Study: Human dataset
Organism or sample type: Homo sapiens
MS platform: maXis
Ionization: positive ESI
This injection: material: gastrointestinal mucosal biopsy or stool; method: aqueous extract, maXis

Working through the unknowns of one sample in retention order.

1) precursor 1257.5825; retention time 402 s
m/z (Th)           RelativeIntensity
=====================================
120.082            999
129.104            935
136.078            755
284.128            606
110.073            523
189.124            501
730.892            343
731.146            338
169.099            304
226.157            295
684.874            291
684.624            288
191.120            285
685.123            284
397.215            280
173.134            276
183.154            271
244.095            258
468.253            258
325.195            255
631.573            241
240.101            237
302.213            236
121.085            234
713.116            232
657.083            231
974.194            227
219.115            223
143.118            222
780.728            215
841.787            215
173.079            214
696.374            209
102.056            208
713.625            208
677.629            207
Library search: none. No confident formula. Low-mass fragments fit 102.056 C4H8NO2+.

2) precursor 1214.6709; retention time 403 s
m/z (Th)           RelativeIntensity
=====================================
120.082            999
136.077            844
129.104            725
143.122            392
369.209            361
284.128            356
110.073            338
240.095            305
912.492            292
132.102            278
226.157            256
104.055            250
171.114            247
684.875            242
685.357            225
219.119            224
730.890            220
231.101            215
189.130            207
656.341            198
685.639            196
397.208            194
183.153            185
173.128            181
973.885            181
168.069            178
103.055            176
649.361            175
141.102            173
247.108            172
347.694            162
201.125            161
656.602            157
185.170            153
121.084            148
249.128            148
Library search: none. No confident formula. Low-mass fragments fit 103.055 C8H7+.

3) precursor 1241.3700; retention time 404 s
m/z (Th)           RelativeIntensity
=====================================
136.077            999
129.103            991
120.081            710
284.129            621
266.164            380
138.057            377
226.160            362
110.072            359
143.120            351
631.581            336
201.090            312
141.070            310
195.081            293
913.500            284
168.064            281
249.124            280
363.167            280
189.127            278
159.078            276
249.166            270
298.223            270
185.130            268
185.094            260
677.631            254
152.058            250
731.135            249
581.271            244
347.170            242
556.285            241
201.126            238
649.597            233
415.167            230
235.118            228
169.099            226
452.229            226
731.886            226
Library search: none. No confident formula. Low-mass fragments fit 141.070 C11H9+.

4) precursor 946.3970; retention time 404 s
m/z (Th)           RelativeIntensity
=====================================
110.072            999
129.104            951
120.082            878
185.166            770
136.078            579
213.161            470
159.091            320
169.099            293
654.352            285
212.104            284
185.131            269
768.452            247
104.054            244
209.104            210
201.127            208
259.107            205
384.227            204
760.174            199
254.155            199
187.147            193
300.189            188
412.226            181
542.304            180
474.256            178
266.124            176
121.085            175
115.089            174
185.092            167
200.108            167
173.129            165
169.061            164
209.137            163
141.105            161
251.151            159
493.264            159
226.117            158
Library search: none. No confident formula. Low-mass fragments fit 169.061 C7H9N2O3+, 159.091 C10H11N2+.

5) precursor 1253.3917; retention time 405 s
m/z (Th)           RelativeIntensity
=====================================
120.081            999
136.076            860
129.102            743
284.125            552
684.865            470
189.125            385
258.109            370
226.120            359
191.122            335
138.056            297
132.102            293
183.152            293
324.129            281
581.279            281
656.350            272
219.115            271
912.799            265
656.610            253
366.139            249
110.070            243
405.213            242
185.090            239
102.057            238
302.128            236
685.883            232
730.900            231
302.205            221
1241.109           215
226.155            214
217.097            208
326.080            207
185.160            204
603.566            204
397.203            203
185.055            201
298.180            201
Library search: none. No confident formula. Low-mass fragments fit 138.056 C7H8NO2+, 136.076 C8H10NO+.

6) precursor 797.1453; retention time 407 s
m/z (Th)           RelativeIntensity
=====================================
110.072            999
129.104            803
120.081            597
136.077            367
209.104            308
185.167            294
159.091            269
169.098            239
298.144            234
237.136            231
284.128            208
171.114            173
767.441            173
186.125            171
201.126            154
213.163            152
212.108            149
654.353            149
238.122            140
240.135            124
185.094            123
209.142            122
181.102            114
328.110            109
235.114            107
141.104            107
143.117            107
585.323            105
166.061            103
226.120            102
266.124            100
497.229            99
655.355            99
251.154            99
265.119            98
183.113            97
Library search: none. No confident formula. Low-mass fragments fit 159.091 C10H11N2+.

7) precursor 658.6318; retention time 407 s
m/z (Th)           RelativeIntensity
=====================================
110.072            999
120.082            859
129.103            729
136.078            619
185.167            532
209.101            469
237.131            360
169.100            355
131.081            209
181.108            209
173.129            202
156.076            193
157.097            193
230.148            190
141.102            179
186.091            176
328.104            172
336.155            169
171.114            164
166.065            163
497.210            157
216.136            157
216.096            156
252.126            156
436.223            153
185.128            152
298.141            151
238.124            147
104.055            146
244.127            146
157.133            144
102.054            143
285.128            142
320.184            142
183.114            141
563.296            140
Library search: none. No confident formula. Low-mass fragments fit 157.097 C7H13N2O2+, 131.081 C5H11N2O2+.

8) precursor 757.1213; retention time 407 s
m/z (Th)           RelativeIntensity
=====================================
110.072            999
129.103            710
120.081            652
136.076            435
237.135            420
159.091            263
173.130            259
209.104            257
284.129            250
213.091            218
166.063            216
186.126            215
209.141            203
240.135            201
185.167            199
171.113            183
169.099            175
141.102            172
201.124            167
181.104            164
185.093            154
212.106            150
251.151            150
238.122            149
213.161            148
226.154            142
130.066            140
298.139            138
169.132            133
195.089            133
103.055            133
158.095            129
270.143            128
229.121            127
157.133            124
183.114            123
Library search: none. No confident formula. Low-mass fragments fit 171.113 C8H15N2O2+, 141.102 C7H13N2O+, 136.076 C8H10NO+, 103.055 C8H7+.

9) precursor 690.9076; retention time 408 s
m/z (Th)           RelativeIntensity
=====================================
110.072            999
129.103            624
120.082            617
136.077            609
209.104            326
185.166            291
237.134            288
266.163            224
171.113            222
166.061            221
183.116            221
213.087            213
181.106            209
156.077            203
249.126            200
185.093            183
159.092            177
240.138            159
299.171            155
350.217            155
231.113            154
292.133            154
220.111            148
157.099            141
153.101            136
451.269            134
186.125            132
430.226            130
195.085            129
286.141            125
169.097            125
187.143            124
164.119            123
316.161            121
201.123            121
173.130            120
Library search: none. No confident formula. Low-mass fragments fit 159.092 C10H11N2+.

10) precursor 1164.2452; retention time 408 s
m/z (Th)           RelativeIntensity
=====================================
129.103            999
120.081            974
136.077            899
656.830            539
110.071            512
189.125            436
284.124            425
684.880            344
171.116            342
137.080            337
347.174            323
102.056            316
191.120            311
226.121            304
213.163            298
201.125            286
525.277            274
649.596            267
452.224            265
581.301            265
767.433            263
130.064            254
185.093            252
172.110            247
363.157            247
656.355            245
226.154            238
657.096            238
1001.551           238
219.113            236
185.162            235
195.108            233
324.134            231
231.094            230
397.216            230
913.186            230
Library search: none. No confident formula. Low-mass fragments fit 110.071 C5H8N3+.

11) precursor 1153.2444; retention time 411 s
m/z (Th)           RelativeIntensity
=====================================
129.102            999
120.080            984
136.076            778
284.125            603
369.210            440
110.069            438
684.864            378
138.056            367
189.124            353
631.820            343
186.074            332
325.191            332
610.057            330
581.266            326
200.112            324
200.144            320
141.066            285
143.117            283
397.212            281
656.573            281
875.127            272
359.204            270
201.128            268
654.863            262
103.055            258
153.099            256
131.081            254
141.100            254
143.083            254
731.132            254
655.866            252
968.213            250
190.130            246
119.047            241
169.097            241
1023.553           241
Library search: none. No confident formula. Low-mass fragments fit 141.066 C6H9N2O2+, 136.076 C8H10NO+, 103.055 C8H7+.

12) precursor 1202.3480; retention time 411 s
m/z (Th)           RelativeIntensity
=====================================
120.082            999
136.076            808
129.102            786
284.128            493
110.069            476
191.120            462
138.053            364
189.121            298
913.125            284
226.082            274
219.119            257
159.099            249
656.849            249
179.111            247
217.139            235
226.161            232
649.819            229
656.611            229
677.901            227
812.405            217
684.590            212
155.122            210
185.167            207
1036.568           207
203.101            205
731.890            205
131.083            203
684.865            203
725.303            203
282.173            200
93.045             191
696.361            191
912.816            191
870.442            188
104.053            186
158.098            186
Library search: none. No confident formula. Low-mass fragments fit 136.076 C8H10NO+, 93.045 C5H5N2+.

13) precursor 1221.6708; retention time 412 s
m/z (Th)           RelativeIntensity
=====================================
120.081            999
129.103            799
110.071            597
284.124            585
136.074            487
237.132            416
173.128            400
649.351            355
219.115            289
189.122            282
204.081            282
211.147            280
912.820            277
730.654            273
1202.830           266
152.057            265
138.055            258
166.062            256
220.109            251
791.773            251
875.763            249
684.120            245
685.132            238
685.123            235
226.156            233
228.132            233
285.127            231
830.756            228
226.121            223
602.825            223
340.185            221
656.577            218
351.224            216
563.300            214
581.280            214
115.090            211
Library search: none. No confident formula. Low-mass fragments fit 110.071 C5H8N3+.

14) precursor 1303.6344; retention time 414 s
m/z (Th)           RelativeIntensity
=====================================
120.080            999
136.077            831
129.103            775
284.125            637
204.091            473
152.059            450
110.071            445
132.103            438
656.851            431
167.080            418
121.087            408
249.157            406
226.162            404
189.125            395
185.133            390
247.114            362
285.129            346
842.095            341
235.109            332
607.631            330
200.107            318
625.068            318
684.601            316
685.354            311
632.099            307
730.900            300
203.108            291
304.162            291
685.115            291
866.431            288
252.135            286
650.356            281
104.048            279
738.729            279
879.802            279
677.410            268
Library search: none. No confident formula. Low-mass fragments fit 121.087 C5H13O3+, 110.071 C5H8N3+.

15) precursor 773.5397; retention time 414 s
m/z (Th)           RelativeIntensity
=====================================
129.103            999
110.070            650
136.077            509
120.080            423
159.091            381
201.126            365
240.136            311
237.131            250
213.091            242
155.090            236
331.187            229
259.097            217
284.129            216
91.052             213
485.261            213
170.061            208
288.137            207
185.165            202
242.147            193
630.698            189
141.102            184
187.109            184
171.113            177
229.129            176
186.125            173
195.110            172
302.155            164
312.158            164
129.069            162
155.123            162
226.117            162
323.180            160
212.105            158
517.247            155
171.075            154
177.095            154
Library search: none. No confident formula. Low-mass fragments fit 171.113 C8H15N2O2+, 159.091 C10H11N2+.

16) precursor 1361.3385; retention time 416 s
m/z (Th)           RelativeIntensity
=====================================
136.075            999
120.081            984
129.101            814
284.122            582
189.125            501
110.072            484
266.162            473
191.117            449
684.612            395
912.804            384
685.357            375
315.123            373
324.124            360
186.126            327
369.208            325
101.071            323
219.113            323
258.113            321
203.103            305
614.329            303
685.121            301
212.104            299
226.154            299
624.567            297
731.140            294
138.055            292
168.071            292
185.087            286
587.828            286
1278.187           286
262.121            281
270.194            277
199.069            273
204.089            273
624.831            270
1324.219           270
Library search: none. No confident formula. Low-mass fragments fit 138.055 C7H8NO2+, 101.071 C4H9N2O+.
